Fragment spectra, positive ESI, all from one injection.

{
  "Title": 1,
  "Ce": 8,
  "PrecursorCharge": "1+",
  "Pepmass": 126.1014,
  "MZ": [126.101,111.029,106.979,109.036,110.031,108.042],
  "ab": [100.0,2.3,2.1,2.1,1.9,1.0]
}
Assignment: The ion is C6H12N3+. This scan alone may not settle the call. Retention time: 11.1 min.

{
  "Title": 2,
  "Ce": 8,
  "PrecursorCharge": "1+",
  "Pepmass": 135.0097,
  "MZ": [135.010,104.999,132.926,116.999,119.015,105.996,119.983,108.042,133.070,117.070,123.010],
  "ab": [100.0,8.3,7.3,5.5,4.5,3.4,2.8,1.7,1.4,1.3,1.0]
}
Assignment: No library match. No confident formula. Neutral losses: H2O to 116.999, CH2O to 104.999. Retention time: 11.2 min.

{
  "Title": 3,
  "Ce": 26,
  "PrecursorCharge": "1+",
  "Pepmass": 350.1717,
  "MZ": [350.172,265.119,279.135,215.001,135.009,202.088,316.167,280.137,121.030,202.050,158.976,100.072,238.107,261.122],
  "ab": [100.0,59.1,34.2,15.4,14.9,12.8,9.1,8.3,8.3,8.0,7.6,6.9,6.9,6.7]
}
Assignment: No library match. No confident formula. Retention time: 11.2 min.

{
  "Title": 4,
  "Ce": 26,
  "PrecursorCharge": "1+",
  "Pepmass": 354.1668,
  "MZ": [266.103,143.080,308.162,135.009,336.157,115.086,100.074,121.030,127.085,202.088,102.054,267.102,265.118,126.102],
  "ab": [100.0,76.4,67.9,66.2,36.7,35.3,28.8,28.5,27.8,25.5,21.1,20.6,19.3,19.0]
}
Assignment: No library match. No confident formula. Low-mass fragments fit 143.080 C6H11N2O2+, 127.085 C6H11N2O+, 126.102 C6H12N3+, 115.086 C5H11N2O+, 102.054 C4H8NO2+, 100.074 C5H10NO+. Retention time: 11.2 min.

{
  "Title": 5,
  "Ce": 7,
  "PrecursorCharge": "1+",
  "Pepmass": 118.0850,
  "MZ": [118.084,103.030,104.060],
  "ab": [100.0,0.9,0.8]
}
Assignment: The ion is C5H12NO2+. This scan alone may not settle the call. Retention time: 11.2 min.

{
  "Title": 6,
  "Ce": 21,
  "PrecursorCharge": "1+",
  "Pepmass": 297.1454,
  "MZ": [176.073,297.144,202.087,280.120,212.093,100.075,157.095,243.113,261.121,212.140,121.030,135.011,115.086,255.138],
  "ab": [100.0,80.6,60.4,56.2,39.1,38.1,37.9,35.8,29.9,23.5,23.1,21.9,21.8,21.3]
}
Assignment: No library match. No confident formula. Neutral losses: 3 H2O to 243.113. Low-mass fragments fit 100.075 C5H10NO+. Retention time: 11.2 min.

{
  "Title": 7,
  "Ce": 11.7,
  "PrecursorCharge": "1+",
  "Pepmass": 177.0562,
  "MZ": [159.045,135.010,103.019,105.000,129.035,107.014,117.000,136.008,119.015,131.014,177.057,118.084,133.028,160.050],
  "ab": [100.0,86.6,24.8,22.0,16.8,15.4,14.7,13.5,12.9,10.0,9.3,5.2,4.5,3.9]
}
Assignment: Probably not a sample metabolite as such: aluminium adduct ion, AlC5H12NO4+. Confidence 0.73. Retention time: 11.3 min.

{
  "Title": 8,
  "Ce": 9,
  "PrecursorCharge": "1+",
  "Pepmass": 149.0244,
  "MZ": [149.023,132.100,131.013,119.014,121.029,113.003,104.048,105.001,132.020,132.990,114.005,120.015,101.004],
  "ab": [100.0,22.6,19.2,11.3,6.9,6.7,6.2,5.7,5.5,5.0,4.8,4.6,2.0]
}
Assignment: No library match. No confident formula. Neutral losses: H2O to 131.013, CO to 121.029, CH2O to 119.014, 2 H2O to 113.003. Retention time: 11.3 min.

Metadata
Organism: Homo sapiens
Acquired on: Agilent 6550 QTOF
Clinical group: unexplained infertility
Material: follicular fluid
Method: HILIC positive mode
Sample: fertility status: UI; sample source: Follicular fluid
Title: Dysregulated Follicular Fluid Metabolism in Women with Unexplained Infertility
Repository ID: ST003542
